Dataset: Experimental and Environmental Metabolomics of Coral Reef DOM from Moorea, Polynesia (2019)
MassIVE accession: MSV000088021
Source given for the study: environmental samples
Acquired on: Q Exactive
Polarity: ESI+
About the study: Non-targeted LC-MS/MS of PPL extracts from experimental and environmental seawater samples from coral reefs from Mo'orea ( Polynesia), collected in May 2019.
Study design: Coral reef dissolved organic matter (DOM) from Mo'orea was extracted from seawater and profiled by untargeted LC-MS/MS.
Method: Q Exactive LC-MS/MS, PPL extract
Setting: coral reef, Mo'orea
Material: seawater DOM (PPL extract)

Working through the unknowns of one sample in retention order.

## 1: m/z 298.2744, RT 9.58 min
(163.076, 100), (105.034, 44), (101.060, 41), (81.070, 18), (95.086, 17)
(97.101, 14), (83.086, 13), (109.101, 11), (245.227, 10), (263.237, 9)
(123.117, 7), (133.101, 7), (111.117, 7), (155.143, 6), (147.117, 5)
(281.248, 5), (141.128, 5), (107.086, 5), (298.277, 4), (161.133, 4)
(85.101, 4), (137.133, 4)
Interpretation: Composition C18H36NO2+; not identified further.

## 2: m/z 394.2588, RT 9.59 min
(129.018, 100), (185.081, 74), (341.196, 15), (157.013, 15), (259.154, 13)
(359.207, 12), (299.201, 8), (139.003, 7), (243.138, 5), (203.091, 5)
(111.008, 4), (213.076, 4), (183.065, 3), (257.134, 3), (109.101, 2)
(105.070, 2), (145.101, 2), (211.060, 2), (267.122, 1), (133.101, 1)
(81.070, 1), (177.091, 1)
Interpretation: C22H36NO5+; most likely C22H32O5 as [M+NH4]+. No structure assigned.
Peak assignments: 299.201 C20H27O2+ (C2H9NO3 lost) | 259.154 C13H23O5+ | 203.091 C9H15O5+ | 185.081 C9H13O4+ | 157.013 C6H5O5+ | 129.018 C5H5O4+ | 111.008 C5H3O3+

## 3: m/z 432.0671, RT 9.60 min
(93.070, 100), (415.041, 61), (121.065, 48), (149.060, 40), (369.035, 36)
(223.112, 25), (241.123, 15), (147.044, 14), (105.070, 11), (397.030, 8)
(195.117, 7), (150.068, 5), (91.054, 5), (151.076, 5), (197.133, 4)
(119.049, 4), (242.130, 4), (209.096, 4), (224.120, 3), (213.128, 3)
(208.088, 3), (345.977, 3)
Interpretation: Ion formula probably C18H19BrN5O3+.
Peak assignments: 415.041 C18H16BrN4O3+ (NH3 lost) | 397.030 C18H14BrN4O2+ (H2O + NH3 lost) | 369.035 C17H14BrN4O+ (CH5NO2 lost) | 195.117 C15H15+ | 151.076 C9H11O2+ | 149.060 C9H9O2+ | 147.044 C9H7O2+ | 121.065 C8H9O+ | 105.070 C8H9+ | 93.070 C7H9+ | 91.054 C7H7+

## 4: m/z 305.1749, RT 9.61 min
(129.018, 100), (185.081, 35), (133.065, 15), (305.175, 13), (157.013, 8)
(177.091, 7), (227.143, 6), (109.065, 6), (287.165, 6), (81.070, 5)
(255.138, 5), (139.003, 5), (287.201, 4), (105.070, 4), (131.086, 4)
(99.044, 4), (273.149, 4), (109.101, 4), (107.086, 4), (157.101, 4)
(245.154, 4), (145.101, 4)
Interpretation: Composition C18H25O4+; not identified further. A better scan would help confirm this.
Peak assignments: 305.175 C18H25O4+ (precursor) | 287.165 C18H23O3+ (H2O lost) | 273.149 C17H21O3+ (CH4O lost) | 255.138 C17H19O2+ (CH6O2 lost) | 227.143 C16H19O+ (C2H6O3 lost) | 185.081 C9H13O4+ | 177.091 C11H13O2+ | 133.065 C9H9O+ | 131.086 C10H11+ | 129.018 C5H5O4+ | 109.065 C7H9O+ | 105.070 C8H9+ | 99.044 C5H7O2+ | 81.070 C6H9+

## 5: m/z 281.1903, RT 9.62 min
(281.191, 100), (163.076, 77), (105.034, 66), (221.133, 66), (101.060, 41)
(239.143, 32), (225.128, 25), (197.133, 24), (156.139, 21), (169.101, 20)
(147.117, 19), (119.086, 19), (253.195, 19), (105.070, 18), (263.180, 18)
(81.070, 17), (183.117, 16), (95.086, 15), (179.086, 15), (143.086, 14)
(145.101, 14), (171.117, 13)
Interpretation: Ion formula probably C20H25O+.
Peak assignments: 281.191 C20H25O+ (precursor) | 263.180 C20H23+ (H2O lost) | 253.195 C19H25+ (CO lost) | 239.143 C17H19O+ (C3H6 lost) | 225.128 C16H17O+ (C4H8 lost) | 221.133 C17H17+ (C3H8O lost) | 197.133 C15H17+ (C5H8O lost) | 183.117 C14H15+ (C6H10O lost) | 179.086 C14H11+ | 171.117 C13H15+ | 169.101 C13H13+ | 147.117 C11H15+ | 145.101 C11H13+ | 143.086 C11H11+ | 119.086 C9H11+ | 105.070 C8H9+ | 105.034 C7H5O+ | 95.086 C7H11+ | 81.070 C6H9+

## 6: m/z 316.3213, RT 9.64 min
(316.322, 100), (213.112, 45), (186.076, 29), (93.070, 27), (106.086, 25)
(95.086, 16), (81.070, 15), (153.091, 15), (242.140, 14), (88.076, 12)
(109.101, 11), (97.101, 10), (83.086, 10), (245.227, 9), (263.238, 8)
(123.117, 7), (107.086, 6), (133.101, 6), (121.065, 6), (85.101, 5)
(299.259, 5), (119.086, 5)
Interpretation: Ion formula probably C19H42NO2+. A better scan would help confirm this.
Structure candidates, most likely first: 2-[2-hydroxyethyl(pentadecyl)amino]ethanol, CCCCCCCCCCCCCCCN(CCO)CCO as [M+H]+ 9% | FA 19:0, CCCCCCCCCCCCCCCCCCC(=O)O as [M+NH4]+ 7% | not listed 84%
Peak assignments: 316.322 C19H42NO2+ (precursor) | 123.117 C9H15+ | 109.101 C8H13+ | 107.086 C8H11+ | 106.086 C4H12NO2+ | 97.101 C7H13+ | 95.086 C7H11+ | 93.070 C7H9+ | 88.076 C4H10NO+ | 85.101 C6H13+ | 83.086 C6H11+ | 81.070 C6H9+

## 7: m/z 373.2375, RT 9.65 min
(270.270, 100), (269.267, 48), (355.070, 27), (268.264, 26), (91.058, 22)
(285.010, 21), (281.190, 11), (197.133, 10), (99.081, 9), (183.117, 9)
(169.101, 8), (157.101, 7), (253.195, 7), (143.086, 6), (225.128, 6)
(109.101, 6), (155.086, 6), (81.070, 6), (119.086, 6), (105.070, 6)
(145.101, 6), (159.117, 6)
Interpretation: Ion formula probably C23H33O4+. Much of the strong signal is not assigned to this ion.

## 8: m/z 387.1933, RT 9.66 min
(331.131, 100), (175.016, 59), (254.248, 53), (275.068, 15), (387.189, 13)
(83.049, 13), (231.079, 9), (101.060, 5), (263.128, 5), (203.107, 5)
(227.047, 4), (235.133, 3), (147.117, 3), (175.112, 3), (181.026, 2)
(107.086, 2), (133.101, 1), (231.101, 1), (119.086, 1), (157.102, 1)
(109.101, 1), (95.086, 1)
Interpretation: C21H27N2O5+; most likely C21H26N2O5 as [M+H]+. No structure assigned.

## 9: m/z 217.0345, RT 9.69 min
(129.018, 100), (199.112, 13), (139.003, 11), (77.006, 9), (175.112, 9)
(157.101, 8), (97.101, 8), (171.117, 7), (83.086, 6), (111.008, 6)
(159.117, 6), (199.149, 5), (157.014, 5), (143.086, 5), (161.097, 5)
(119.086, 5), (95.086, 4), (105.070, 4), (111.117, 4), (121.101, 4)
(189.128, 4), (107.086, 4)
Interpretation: Small ions: 129.018 C5H5O4+, 111.008 C5H3O3+. Formula candidates: C8H9O7+ (35% of fragment height). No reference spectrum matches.

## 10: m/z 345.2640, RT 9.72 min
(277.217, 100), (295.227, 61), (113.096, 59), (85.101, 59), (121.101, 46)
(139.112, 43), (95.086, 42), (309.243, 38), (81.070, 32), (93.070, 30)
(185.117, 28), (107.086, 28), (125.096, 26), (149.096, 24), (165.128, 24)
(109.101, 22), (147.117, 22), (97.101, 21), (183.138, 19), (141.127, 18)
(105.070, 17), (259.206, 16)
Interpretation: Tentatively the lipid FA 18:1;O3 methyl ester (C19H36O5, [M+H]+).
Peak assignments: 309.243 C19H33O3+ (2 H2O lost) | 295.227 C18H31O3+ (CH6O2 lost) | 277.217 C18H29O2+ (CH8O3 lost) | 259.206 C18H27O+ (CH10O4 lost) | 185.117 C10H17O3+ | 183.138 C11H19O2+ | 165.128 C11H17O+ | 149.096 C10H13O+ | 147.117 C11H15+ | 141.127 C9H17O+ | 139.112 C9H15O+ | 125.096 C8H13O+ | 121.101 C9H13+ | 113.096 C7H13O+ | 109.101 C8H13+ | 107.086 C8H11+ | 105.070 C8H9+ | 97.101 C7H13+ | 95.086 C7H11+ | 93.070 C7H9+ | 85.101 C6H13+ | 81.070 C6H9+

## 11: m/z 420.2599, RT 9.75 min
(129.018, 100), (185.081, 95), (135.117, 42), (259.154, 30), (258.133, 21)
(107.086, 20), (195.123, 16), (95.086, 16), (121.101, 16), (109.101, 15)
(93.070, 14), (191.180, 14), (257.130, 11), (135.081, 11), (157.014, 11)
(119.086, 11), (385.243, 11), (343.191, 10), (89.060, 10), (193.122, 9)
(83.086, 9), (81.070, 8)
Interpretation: Ion formula probably C20H38NO8+.
Peak assignments: 259.154 C13H23O5+ | 195.123 C8H19O5+ | 193.122 C12H17O2+ | 191.180 C14H23+ | 185.081 C9H13O4+ | 157.014 C6H5O5+ | 135.117 C10H15+ | 135.081 C9H11O+ | 129.018 C5H5O4+ | 121.101 C9H13+ | 119.086 C9H11+ | 109.101 C8H13+ | 107.086 C8H11+ | 95.086 C7H11+ | 93.070 C7H9+ | 89.060 C4H9O2+ | 83.086 C6H11+ | 81.070 C6H9+

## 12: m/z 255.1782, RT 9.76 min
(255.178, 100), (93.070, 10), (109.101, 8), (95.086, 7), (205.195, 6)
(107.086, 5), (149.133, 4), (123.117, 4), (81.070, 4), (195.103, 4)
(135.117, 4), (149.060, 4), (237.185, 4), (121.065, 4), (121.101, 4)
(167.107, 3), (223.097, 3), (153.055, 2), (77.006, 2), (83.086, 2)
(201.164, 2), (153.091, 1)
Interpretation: Ion formula probably C15H27OS+. A better scan would help confirm this.
Peak assignments: 255.178 C15H27OS+ (precursor) | 205.195 C15H25+ (H2OS lost) | 201.164 C15H21+ (H6OS lost) | 149.133 C11H17+ | 135.117 C10H15+ | 123.117 C9H15+ | 121.101 C9H13+ | 121.065 C8H9O+ | 109.101 C8H13+ | 107.086 C8H11+ | 95.086 C7H11+ | 93.070 C7H9+ | 83.086 C6H11+ | 81.070 C6H9+ | 77.006 C2H5OS+

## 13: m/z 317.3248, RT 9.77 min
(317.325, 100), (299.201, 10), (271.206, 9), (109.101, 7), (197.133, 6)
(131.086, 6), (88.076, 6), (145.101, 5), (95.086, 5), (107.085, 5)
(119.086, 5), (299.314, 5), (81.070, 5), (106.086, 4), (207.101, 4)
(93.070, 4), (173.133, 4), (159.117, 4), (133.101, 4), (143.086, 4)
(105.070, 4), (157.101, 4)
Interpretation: Composition C19H42NO2+; not identified further. The selected precursor is its M+1 isotope peak.

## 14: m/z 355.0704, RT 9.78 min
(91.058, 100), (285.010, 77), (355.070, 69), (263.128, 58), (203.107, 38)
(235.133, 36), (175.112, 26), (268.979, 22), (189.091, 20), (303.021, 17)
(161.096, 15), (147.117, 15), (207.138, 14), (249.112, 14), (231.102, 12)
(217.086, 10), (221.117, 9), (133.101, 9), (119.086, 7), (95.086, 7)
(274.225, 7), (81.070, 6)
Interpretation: Small ions: 147.117 C11H15+, 133.101 C10H13+, 119.086 C9H11+, 95.086 C7H11+, 81.070 C6H9+. No formula scored well. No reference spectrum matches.

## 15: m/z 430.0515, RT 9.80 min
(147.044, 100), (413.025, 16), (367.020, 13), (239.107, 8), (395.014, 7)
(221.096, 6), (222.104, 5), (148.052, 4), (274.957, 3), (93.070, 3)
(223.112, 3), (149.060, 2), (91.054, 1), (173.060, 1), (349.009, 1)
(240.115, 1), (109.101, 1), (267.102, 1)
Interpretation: Precursor loses NH3 to 413.025. Formula candidates: C14H18NNaO11P+ (98% of fragment height); C21H17ClNO5S+ (100% of fragment height). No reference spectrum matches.

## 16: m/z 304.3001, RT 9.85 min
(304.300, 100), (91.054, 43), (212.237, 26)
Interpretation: Benzododecinium, CCCCCCCCCCCC[N+](C)(C)Cc1ccccc1 or a close isomer (C21H38N, [M]+).
Structure candidates for C21H38N [M]+, most likely first: Benzododecinium, CCCCCCCCCCCC[N+](C)(C)Cc1ccccc1 97% | not listed 3%
Peak assignments: 304.300 C21H38N+ (precursor) | 212.237 C14H30N+ (C7H8 lost) | 91.054 C7H7+

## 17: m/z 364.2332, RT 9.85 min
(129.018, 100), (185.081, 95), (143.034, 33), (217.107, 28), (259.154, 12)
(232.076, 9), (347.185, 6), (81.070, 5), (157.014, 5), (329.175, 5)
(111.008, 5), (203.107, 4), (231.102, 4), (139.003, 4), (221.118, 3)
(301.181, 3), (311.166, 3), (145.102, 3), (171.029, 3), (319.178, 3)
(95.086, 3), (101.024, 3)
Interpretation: [M+NH4]+ of C17H30O7; a weak lead is CCCCOC(=O)CC(O)(CC(=O)OCCC)C(=O)OCCCC or something close to it.
Structure candidates for C17H30O7 [M+NH4]+, most likely first: CCCCOC(=O)CC(O)(CC(=O)OCCC)C(=O)OCCCC 41% | CCCCOC(=O)CC(O)(CC(=O)OCCCC)C(=O)OCCC (in silico) 4% | CCCCOC(=O)CC(CC(=O)OC)(OCCCC)C(=O)OCC 4% | not listed 51%
Peak assignments: 259.154 C13H23O5+ | 217.107 C10H17O5+ | 185.081 C9H13O4+ | 157.014 C6H5O5+ | 143.034 C6H7O4+ | 129.018 C5H5O4+ | 111.008 C5H3O3+ | 81.070 C6H9+

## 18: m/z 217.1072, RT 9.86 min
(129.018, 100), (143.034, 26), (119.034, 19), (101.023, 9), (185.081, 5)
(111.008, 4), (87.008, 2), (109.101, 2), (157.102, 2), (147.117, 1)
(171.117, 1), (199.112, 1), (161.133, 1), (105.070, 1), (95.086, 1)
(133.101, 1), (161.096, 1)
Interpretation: Ion formula probably C10H17O5+.
Peak assignments: 185.081 C9H13O4+ (CH4O lost) | 143.034 C6H7O4+ (C4H10O lost) | 129.018 C5H5O4+ (C5H12O lost) | 119.034 C4H7O4+ (C6H10O lost) | 111.008 C5H3O3+ | 101.023 C4H5O3+

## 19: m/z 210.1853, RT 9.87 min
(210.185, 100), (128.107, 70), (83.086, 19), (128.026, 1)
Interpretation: C13H24NO+; most likely C13H23NO as [M+H]+. No structure assigned.
Peak assignments: 210.185 C13H24NO+ (precursor) | 128.107 C7H14NO+ (C6H10 lost) | 83.086 C6H11+

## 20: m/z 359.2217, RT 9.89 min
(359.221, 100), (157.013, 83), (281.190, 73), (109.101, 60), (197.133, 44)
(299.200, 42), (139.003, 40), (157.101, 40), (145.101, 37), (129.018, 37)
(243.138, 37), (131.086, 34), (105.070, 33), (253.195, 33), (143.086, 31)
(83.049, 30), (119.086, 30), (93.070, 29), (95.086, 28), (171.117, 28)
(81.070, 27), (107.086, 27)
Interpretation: Composition C22H31O4+; not identified further.
Peak assignments: 359.221 C22H31O4+ (precursor) | 299.200 C20H27O2+ (C2H4O2 lost) | 281.190 C20H25O+ (C2H6O3 lost) | 253.195 C19H25+ | 243.138 C16H19O2+ | 197.133 C15H17+ | 171.117 C13H15+ | 157.101 C12H13+ | 145.101 C11H13+ | 143.086 C11H11+ | 131.086 C10H11+ | 129.018 C5H5O4+ | 119.086 C9H11+ | 109.101 C8H13+ | 107.086 C8H11+ | 105.070 C8H9+ | 95.086 C7H11+ | 93.070 C7H9+ | 83.049 C5H7O+ | 81.070 C6H9+

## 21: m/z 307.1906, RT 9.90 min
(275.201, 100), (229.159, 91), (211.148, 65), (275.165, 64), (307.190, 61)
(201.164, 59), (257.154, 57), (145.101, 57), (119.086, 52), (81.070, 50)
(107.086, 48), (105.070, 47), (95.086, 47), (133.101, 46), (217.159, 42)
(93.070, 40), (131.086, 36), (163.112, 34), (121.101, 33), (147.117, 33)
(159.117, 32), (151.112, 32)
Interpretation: Composition C18H27O4+; not identified further.
Peak assignments: 307.190 C18H27O4+ (precursor) | 275.165 C17H23O3+ (CH4O lost) | 257.154 C17H21O2+ (CH6O2 lost) | 229.159 C16H21O+ (C2H6O3 lost) | 217.159 C15H21O+ (C3H6O3 lost) | 211.148 C16H19+ (C2H8O4 lost) | 201.164 C15H21+ | 163.112 C11H15O+ | 159.117 C12H15+ | 151.112 C10H15O+ | 147.117 C11H15+ | 145.101 C11H13+ | 133.101 C10H13+ | 131.086 C10H11+ | 121.101 C9H13+ | 119.086 C9H11+ | 107.086 C8H11+ | 105.070 C8H9+ | 95.086 C7H11+ | 93.070 C7H9+ | 81.070 C6H9+

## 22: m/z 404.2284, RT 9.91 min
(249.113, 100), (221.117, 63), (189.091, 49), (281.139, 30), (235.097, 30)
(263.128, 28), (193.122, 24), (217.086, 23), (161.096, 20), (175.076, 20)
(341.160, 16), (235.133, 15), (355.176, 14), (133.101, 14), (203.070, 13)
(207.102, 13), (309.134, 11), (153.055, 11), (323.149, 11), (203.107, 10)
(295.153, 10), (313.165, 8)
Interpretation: C19H34NO8+; most likely C19H30O8 as [M+NH4]+. No structure assigned.
Peak assignments: 355.176 C18H27O7+ (CH7NO lost) | 341.160 C17H25O7+ (C2H9NO lost) | 323.149 C17H23O6+ (C2H11NO2 lost) | 313.165 C16H25O6+ (C3H9NO2 lost) | 309.134 C16H21O6+ (C3H13NO2 lost) | 295.153 C16H23O5+ | 221.117 C13H17O3+ | 217.086 C13H13O3+ | 207.102 C12H15O3+ | 203.107 C13H15O2+ | 203.070 C12H11O3+ | 193.122 C12H17O2+ | 189.091 C12H13O2+ | 175.076 C11H11O2+ | 161.096 C11H13O+ | 153.055 C8H9O3+ | 133.101 C10H13+
